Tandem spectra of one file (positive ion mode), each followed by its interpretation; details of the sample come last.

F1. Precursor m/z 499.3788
strong (>30%): 397.311 [C27H41O2+] 355.264 [C24H35O2+] 337.253 [C24H33O+] 245.154 [C16H21O2+]
medium (5-30%): 398.314 356.267 319.243 246.157 241.195 [C18H25+] 227.180 227.144 [C16H19O+] 213.164 [C16H21+] 211.148 [C16H19+] 209.133 199.149 [C15H19+] 185.133 [C14H17+] 159.117 [C12H15+] 145.101 [C11H13+]
Tentatively CCCCCCCC(=O)OC1CCC2(C)C(C1)CC(O)C1C2CC(O)C2(C)C(C(C)CCC(=O)O)CCC12 or a related isomer (C32H54O6, [M+H-2H2O]+). Class: Steroids and steroid derivatives. It comes off at 5.3 min.
Ranked candidates for C32H54O6 [M+H-2H2O]+: CCCCCCCC(=O)OC1CCC2(C)C(C1)CC(O)C1C2CC(O)C2(C)C(C(C)CCC(=O)O)CCC12, p=18%; other, p=82%

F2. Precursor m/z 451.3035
strong (>30%): 451.304 [C24H44NaO6+ (precursor)]
medium (5-30%): 350.239 349.236 281.172 [C14H26NaO4+] 267.157 [C13H24NaO4+] 239.125 [C11H20NaO4+]
weak (<5%): 449.383 449.329 449.209 448.380 351.243 307.191 295.189 [C17H27O4+] 282.177 265.253 [C18H33O+] 247.244 171.139 153.128 [C10H17O+]
The ion is C24H44NaO6+. This scan alone may not settle the call. It comes off at 5.4 min.
Ranked candidates for C24H44O6 [M+Na]+: Triheptanoin, CCCCCCC(=O)OCC(COC(=O)CCCCCC)OC(=O)CCCCCC, p=16%; other, p=84%

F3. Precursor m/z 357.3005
strong (>30%): 223.206 [C15H27O+] 205.195 149.132 [C11H17+]
medium (5-30%): 241.217 224.209 206.199 167.143 [C11H19O+] 163.148 [C12H19+] 153.128 [C10H17O+] 150.136
weak (<5%): 242.222 185.153 181.158 177.162 171.137 [C10H19O2+] 164.153 157.122 151.148
The ion is C21H41O4+. Class: Fatty Acyls. It comes off at 5.4 min.

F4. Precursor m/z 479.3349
strong (>30%): 479.335 [C26H48NaO6+ (precursor)]
medium (5-30%): 377.267 309.205 [C18H29O4+] 295.189 [C17H27O4+] 281.173 267.158 [C15H23O4+]
weak (<5%): 477.356 379.276 378.268 338.240 337.233 [C18H34NaO4+] 324.222 323.218 [C17H32NaO4+] 310.208 296.191 282.175 268.160 193.120 [C10H18NaO2+]
Best ion formula, uncertain: C26H48NaO6+. This scan alone may not settle the call. It comes off at 5.5 min.
Ranked candidates for C26H48O6 [M+Na]+: CCCCCCC(=O)OCC(C)(COC(=O)CCCCCC)COC(=O)CCCCCC, p=7%; other, p=93%

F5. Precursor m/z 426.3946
strong (>30%): 342.337 [C21H44NO2+ (loss of C5H8O)] 324.327 [C21H42NO+]
medium (5-30%): 343.341 325.329 296.296 184.170 [C11H22NO+]
weak (<5%): 426.396 [C26H52NO3+ (precursor)] 326.335 219.212 212.202 198.186 170.154 163.147 156.138 [C9H18NO+] 149.133
Ion C26H52NO3+, likely [M+H]+ of C26H51NO3; structure open. It comes off at 5.5 min.

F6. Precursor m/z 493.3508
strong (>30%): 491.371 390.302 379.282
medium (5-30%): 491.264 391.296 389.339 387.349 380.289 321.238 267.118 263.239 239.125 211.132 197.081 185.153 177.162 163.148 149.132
By mass alone: 163.148 C12H19+, 149.132 C11H17+. No confident formula. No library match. It comes off at 5.5 min.

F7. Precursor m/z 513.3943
strong (>30%): 412.330 411.327 [C28H43O2+] 337.254
medium (5-30%): 338.256 319.243 245.154 [C16H21O2+] 241.196 229.159 [C16H21O+] 227.179 [C17H23+] 227.144 [C16H19O+] 213.164 [C16H21+] 211.149 209.133 199.149 185.132 [C14H17+] 161.132 [C12H17+] 159.117 [C12H15+] 145.101 [C11H13+]
Ion C33H53O4+, likely [M+H-2H2O]+ of C33H56O6; structure open. It comes off at 5.5 min.

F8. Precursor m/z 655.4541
strong (>30%): 655.454 [C38H64NaO7+ (precursor)] 553.386 451.319 [C28H44NaO3+]
medium (5-30%): 555.389 554.390 452.322
weak (<5%): 453.325 413.332 412.332
Best ion formula, uncertain: C38H64NaO7+. Another ion of the same compound would help confirm this. It comes off at 5.5 min.

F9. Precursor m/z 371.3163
strong (>30%): 251.237 [C17H31O+] 233.227 163.149 [C12H19+] 149.133 [C11H17+]
medium (5-30%): 299.066 285.008 269.247 [C17H33O2+] 234.230 191.176 181.161 178.169 177.163 [C13H21+] 167.144 159.118 157.123 153.127 [C10H17O+] 151.146 150.136
Best ion formula, uncertain: C22H43O4+. It comes off at 5.5 min.

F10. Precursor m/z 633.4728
strong (>30%): 412.330 411.326 [C28H43O2+]
medium (5-30%): 413.333 338.257 337.253 [C24H33O+] 319.242 [C24H31+] 227.179 [C17H23+] 227.143 [C16H19O+] 213.164 [C16H21+] 211.148 [C16H19+] 199.148 [C15H19+]
weak (<5%): 355.263 245.154 241.195 229.158 209.133 [C16H17+] 159.117 [C12H15+] 145.101
Best ion formula, uncertain: C38H65O7+. It comes off at 5.6 min.

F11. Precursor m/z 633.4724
strong (>30%): 412.330 411.326 [C28H43O2+]
medium (5-30%): 338.256 337.253 [C24H33O+] 319.243 [C24H31+] 227.180 [C17H23+] 227.144 [C16H19O+] 213.165 211.149 199.148 [C15H19+]
weak (<5%): 413.333 303.232 245.153 241.196 [C18H25+] 229.159 209.133 [C16H17+] 159.117 [C12H15+] 145.101
Best ion formula, uncertain: C38H65O7+. It comes off at 5.6 min.

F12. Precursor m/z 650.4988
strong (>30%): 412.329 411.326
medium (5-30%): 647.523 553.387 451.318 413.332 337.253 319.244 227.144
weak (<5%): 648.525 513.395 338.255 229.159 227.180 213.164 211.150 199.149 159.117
Best ion formula, uncertain: C38H68NO7+. Another ion of the same compound would help confirm this. Some main peaks are unassigned, so the spectrum may be mixed. It comes off at 5.6 min.

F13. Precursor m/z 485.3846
strong (>30%): 483.365 241.217 223.206 [C15H27O+] 205.195 [C15H25+] 167.143 [C11H19O+] 149.133 [C11H17+]
medium (5-30%): 265.252 [C18H33O+] 242.223 224.206 198.189 185.154 [C11H21O2+] 181.162 177.162 171.138 [C10H19O2+] 170.154 163.149 153.128 [C10H17O+] 150.134
Ion C28H53O6+, likely [M+H]+ of C28H52O6; structure open. It comes off at 5.6 min.

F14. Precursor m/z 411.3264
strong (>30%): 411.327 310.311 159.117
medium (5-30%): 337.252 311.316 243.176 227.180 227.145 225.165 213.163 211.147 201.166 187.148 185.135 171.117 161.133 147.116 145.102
Best ion formula, uncertain: C28H43O2+. This scan alone may not settle the call. It comes off at 5.6 min.

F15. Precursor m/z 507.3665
strong (>30%): 507.367 [C28H52NaO6+ (precursor)] 365.266 [C20H38NaO4+]
medium (5-30%): 404.313 366.270 323.256
weak (<5%): 405.317 393.299 367.273 324.258 295.188 [C15H28NaO4+] 225.147 220.168 183.100 171.139 167.147 153.129 149.134
Ion C28H52NaO6+, likely [M+Na]+ of C28H52O6; structure open. This scan alone may not settle the call. It comes off at 5.7 min.

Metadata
MS platform: maXis
Preparation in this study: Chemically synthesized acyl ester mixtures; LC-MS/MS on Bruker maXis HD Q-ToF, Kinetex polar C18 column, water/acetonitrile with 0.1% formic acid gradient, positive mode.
Study design: Synthetic mixtures of acyl esters were made by esterification with fatty acids of different chain lengths and analysed by LC-MS/MS to create reference MS/MS spectra. These spectra support reverse metabolomics searches of public data. No biological comparison is designed.
This injection: material: synthetic acyl ester mixture with fatty acid C5:0; method: LC-MS/MS, maXis Q-ToF, positive mode; run type: standard
Data set: Synthetic mixtures of acyl esters
